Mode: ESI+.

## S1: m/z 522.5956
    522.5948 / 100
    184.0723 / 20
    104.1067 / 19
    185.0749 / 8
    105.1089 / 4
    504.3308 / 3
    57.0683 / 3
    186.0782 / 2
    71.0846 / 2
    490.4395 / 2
Unknown. Retention 1038 s.

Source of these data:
Organism: Mus musculus
Mass spectrometer: 6545 Q-TOF LC/MS
Health: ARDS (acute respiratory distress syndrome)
Material: bronchoalveolar lavage fluid
Latitude and longitude as deposited: 40.00 N, 83.02 W
Extract: chloroform-methanol-water (1:3:1)
Treatment: IL-4 engineered extracellular vesicles
Study: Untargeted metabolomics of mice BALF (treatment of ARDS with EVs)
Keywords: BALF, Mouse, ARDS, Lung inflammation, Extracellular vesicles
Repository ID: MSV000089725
